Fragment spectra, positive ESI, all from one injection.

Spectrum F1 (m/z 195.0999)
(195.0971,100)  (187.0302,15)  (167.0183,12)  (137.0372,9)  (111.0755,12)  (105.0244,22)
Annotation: Best ion formula, uncertain: C9H16NaO3+. This scan alone may not settle the call. Retention 109 s.

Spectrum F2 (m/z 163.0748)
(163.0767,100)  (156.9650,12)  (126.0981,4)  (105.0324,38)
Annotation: Best ion formula, uncertain: C10H11O2+. May be an in-source fragment. Confidence 0.89. Retention 121 s.
Peak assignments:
105.0324 C7H5O+ (C3H6O lost)
163.0767 C10H11O2+ (precursor)

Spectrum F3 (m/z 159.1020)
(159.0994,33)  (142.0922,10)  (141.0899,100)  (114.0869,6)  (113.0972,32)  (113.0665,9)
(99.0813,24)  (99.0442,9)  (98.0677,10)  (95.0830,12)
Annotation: Likely formula C8H14O3 ([M+H]+, ion C8H15O3+). Confidence 0.72. Retention 101 s.
Peak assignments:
99.0442 C5H7O2+ (C3H8O lost)
99.0813 C6H11O+ (C2H4O2 lost)
113.0972 C7H13O+ (CH2O2 lost)
141.0899 C8H13O2+ (H2O lost)

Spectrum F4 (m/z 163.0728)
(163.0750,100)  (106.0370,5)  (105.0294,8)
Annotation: The ion is C10H11O2+. This scan alone may not settle the call. Retention 133 s.

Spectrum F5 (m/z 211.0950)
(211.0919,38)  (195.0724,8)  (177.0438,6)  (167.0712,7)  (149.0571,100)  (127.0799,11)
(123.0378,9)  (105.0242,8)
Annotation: The ion is C11H15O4+. This scan alone may not settle the call. Some main peaks are unassigned, so the spectrum may be mixed. Retention 101 s.

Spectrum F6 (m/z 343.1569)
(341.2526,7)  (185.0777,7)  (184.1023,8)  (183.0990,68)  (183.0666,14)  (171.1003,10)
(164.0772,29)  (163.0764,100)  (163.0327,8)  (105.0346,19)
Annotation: [M+H]+ of C20H22O5; best candidate, uncertain: Di(propylene glycol) dibenzoate, CC(COCC(C)OC(=O)c1ccccc1)OC(=O)c1ccccc1. Confidence 0.53. Retention 127 s.
Possible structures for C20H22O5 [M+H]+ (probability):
Di(propylene glycol) dibenzoate, CC(COCC(C)OC(=O)c1ccccc1)OC(=O)c1ccccc1: 53%
2-(2-benzoyloxypropoxy)propyl benzoate, CC(COC(=O)c1ccccc1)OCC(C)OC(=O)c1ccccc1: 20%
3-(3-benzoyloxypropoxy)propyl benzoate, O=C(OCCCOCCCOC(=O)c1ccccc1)c1ccccc1: 6%
2-(1-benzoyloxypropan-2-yloxy)propyl benzoate, CC(COC(=O)c1ccccc1)OC(C)COC(=O)c1ccccc1: 6%
none of these: 15%
Peak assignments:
105.0346 C7H5O+
163.0764 C10H11O2+
171.1003 C9H15O3+
183.0666 C9H11O4+

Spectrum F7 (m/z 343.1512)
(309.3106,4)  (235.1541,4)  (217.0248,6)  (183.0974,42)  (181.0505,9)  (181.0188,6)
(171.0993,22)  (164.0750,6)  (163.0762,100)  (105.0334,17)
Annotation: Tentatively Di(propylene glycol) dibenzoate, CC(COCC(C)OC(=O)c1ccccc1)OC(=O)c1ccccc1 or a related isomer (C20H22O5, [M+H]+). Confidence 0.58. Retention 122 s.
Possible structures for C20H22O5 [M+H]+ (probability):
Di(propylene glycol) dibenzoate, CC(COCC(C)OC(=O)c1ccccc1)OC(=O)c1ccccc1: 29%
2-(2-benzoyloxypropoxy)propyl benzoate, CC(COC(=O)c1ccccc1)OCC(C)OC(=O)c1ccccc1: 20%
3-(3-benzoyloxypropoxy)propyl benzoate, O=C(OCCCOCCCOC(=O)c1ccccc1)c1ccccc1: 10%
3-(2-benzoyloxypropoxy)propyl benzoate, CC(COCCCOC(=O)c1ccccc1)OC(=O)c1ccccc1: 4%
none of these: 37%
Peak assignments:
105.0334 C7H5O+
163.0762 C10H11O2+
181.0505 C9H9O4+

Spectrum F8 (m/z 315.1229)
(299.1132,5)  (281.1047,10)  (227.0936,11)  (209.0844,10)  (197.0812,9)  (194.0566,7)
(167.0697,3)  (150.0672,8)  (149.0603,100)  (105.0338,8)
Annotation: Best ion formula, uncertain: C18H19O5+. Confidence 0.57. Retention 133 s.
Possible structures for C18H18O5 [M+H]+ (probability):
Diethylene glycol dibenzoate, O=C(OCCOCCOC(=O)c1ccccc1)c1ccccc1: 43%
none of these: 57%
Peak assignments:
105.0338 C7H5O+
149.0603 C9H9O2+
197.0812 C10H13O4+
227.0936 C11H15O5+ (C7H4 lost)

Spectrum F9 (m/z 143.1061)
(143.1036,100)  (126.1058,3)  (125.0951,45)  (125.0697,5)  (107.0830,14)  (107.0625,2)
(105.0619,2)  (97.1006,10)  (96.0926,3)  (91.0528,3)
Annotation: Mass differences fit H2O to 125.0951, CH2O2 to 97.1006. Low-mass fragments fit 97.1006 C7H13+. Formula: undetermined. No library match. Retention 98 s.

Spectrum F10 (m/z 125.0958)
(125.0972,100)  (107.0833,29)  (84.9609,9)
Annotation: Likely formula C8H12O ([M+H]+, ion C8H13O+). Retention 94 s.

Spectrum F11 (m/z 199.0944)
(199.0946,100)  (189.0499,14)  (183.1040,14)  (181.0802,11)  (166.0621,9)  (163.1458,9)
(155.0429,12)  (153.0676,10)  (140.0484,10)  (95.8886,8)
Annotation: Best ion formula, uncertain: C10H15O4+. This scan alone may not settle the call. Retention 117 s.

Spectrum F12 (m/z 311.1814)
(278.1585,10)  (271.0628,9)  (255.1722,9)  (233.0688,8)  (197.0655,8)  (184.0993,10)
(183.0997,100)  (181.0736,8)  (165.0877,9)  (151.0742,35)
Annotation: Formula: undetermined. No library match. Retention 104 s.

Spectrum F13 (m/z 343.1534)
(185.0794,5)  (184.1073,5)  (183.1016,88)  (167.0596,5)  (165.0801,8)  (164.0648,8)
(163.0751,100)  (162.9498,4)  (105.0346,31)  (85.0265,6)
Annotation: [M+H]+ of C20H22O5; best candidate, uncertain: Di(propylene glycol) dibenzoate, CC(COCC(C)OC(=O)c1ccccc1)OC(=O)c1ccccc1. Likely class: Benzene and substituted derivatives. This scan alone may not settle the call. Confidence 0.54. Retention 115 s.
Possible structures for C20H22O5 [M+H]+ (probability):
Di(propylene glycol) dibenzoate, CC(COCC(C)OC(=O)c1ccccc1)OC(=O)c1ccccc1: 54%
2-(2-benzoyloxypropoxy)propyl benzoate, CC(COC(=O)c1ccccc1)OCC(C)OC(=O)c1ccccc1: 18%
3-(3-benzoyloxypropoxy)propyl benzoate, O=C(OCCCOCCCOC(=O)c1ccccc1)c1ccccc1: 6%
2-(1-benzoyloxypropan-2-yloxy)propyl benzoate, CC(COC(=O)c1ccccc1)OC(C)COC(=O)c1ccccc1: 6%
none of these: 16%
Peak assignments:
85.0265 C4H5O2+
105.0346 C7H5O+
163.0751 C10H11O2+
183.1016 C10H15O3+
185.0794 C9H13O4+

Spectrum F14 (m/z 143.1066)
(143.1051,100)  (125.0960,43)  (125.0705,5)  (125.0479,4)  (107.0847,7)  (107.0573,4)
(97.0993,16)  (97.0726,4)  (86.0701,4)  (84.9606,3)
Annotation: Best ion formula, uncertain: C8H15O2+. Confidence 0.82. Retention 109 s.
Possible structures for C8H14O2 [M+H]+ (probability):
gamma-Octanolactone, CCCCC1CCC(=O)O1: 11%
CCCC1CCCC(=O)O1: 6%
none of these: 83%
Peak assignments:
97.0993 C7H13+ (CH2O2 lost)
107.0847 C8H11+ (2 H2O lost)
125.0960 C8H13O+ (H2O lost)
143.1051 C8H15O2+ (precursor)

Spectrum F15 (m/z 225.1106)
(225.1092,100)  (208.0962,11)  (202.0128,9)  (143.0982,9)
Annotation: Best ion formula, uncertain: C10H18NaO4+. This scan alone may not settle the call. Retention 94 s.

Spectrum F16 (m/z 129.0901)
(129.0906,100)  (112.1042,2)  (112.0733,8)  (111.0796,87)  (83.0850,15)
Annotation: Likely formula C7H12O2 ([M+H]+, ion C7H13O2+). This scan alone may not settle the call. Confidence 0.89. Retention 102 s.
Possible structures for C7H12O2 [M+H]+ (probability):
Cyclohexanecarboxylic acid, O=C(O)C1CCCCC1: 15%
Heptan-2,5-dione, CCC(=O)CCC(C)=O: 3%
none of these: 82%
Peak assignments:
83.0850 C6H11+ (CH2O2 lost)
111.0796 C7H11O+ (H2O lost)
129.0906 C7H13O2+ (precursor)

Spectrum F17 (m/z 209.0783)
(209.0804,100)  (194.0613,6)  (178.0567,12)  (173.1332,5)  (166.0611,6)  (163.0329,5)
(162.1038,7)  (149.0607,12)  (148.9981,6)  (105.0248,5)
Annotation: Best ion formula, uncertain: C11H13O4+. This scan alone may not settle the call. Retention 135 s.

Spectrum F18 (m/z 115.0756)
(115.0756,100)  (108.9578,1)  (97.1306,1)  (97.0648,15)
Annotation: Likely formula C6H10O2 ([M+H]+, ion C6H11O2+). Confidence 0.85. Retention 122 s.
Possible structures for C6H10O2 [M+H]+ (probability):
Gamma-Caprolactone, CCC1CCC(=O)O1: 26%
none of these: 74%
Peak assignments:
97.0648 C6H9O+ (H2O lost)
115.0756 C6H11O2+ (precursor)

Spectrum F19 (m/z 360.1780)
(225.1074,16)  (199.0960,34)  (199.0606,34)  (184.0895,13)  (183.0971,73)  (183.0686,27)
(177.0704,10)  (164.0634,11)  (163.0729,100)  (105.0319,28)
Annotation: Best ion formula, uncertain: C20H26NO5+. Some main peaks are unassigned, so the spectrum may be mixed. Retention 111 s.

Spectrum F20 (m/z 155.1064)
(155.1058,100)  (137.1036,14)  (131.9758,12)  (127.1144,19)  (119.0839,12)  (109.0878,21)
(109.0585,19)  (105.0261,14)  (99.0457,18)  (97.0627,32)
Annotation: Best ion formula, uncertain: C9H15O2+. Retention 117 s.

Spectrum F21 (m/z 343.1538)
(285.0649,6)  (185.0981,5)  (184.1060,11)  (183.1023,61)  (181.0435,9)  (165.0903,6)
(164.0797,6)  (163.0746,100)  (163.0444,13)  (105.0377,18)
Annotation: Tentatively Di(propylene glycol) dibenzoate, CC(COCC(C)OC(=O)c1ccccc1)OC(=O)c1ccccc1 or a related isomer (C20H22O5, [M+H]+). Confidence 0.58. Retention 120 s.
Possible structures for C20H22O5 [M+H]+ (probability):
Di(propylene glycol) dibenzoate, CC(COCC(C)OC(=O)c1ccccc1)OC(=O)c1ccccc1: 29%
2-(2-benzoyloxypropoxy)propyl benzoate, CC(COC(=O)c1ccccc1)OCC(C)OC(=O)c1ccccc1: 20%
3-(3-benzoyloxypropoxy)propyl benzoate, O=C(OCCCOCCCOC(=O)c1ccccc1)c1ccccc1: 10%
3-(2-benzoyloxypropoxy)propyl benzoate, CC(COCCCOC(=O)c1ccccc1)OC(=O)c1ccccc1: 4%
none of these: 37%
Peak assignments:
163.0746 C10H11O2+
165.0903 C10H13O2+
183.1023 C10H15O3+
185.0981 C13H13O+

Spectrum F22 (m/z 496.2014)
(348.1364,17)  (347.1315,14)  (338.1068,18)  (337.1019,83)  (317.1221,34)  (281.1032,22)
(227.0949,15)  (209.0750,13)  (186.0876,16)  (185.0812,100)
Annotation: Best ion formula, uncertain: C20H34NO13+. Confidence 0.87. Retention 133 s.
Peak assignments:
185.0812 C9H13O4+
317.1221 C14H21O8+
347.1315 C15H23O9+

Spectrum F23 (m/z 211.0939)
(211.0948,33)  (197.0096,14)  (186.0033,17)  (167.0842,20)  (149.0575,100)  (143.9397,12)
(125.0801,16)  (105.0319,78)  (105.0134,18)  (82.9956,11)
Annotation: The ion is C11H15O4+. This scan alone may not settle the call. Some main peaks are unassigned, so the spectrum may be mixed. Retention 108 s.

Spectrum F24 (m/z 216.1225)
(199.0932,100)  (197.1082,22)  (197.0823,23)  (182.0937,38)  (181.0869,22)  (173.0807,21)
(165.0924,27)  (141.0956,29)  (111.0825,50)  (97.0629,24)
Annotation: Best ion formula, uncertain: C10H18NO4+. This scan alone may not settle the call. Retention 133 s.

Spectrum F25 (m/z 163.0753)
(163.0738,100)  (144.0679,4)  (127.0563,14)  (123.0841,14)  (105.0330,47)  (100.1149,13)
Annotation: Best ion formula, uncertain: C10H11O2+. May be an in-source fragment. Confidence 0.64. Retention 119 s.
Peak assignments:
105.0330 C7H5O+ (C3H6O lost)
163.0738 C10H11O2+ (precursor)

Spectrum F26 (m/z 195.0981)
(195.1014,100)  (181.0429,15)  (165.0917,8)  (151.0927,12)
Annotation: Best ion formula, uncertain: C9H16NaO3+. This scan alone may not settle the call. Retention 111 s.

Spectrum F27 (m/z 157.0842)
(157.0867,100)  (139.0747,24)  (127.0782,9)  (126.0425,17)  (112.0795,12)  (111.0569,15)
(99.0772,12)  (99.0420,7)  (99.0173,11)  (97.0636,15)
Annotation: The ion is C8H13O3+. This scan alone may not settle the call. Retention 119 s.

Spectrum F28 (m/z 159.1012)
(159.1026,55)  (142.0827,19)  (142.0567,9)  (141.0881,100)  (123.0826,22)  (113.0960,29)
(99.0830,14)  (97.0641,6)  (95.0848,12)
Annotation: The ion is C8H15O3+. This scan alone may not settle the call. Retention 94 s.

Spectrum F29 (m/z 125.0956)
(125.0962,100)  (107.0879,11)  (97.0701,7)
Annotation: The ion is C8H13O+. This scan alone may not settle the call. Retention 108 s.

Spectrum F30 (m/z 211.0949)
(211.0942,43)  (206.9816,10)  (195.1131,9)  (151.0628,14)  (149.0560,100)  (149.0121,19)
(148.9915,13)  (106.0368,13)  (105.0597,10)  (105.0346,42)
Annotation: The ion is C11H15O4+. This scan alone may not settle the call. Some main peaks are unassigned, so the spectrum may be mixed. Retention 100 s.

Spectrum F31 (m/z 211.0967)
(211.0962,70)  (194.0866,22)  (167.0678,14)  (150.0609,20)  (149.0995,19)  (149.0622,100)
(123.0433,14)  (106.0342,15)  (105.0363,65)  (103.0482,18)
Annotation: The ion is C11H15O4+. This scan alone may not settle the call. Some main peaks are unassigned, so the spectrum may be mixed. Retention 98 s.

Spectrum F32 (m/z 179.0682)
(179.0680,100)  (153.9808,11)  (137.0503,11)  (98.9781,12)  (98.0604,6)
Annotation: Best ion formula, uncertain: C10H11O3+. This scan alone may not settle the call. Retention 94 s.

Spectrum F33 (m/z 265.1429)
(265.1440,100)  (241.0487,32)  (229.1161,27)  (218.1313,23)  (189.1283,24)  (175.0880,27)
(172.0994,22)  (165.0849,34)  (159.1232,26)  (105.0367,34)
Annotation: Best ion formula, uncertain: C15H21O4+. This scan alone may not settle the call. Some main peaks are unassigned, so the spectrum may be mixed. Retention 125 s.

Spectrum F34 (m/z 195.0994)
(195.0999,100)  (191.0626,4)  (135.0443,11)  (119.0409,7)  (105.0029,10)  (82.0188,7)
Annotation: Best ion formula, uncertain: C9H16NaO3+. This scan alone may not settle the call. Retention 116 s.

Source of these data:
Source given for the study: environmental samples
Mass spectrometer: maXis
Material: soil swab near human cadaver
Treatment: cadaver decomposition
Method: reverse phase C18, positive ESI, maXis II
Setting: temperate forest facility
Project: Postmortem interval prediction using metabolomics - Soil samples during body decomposition
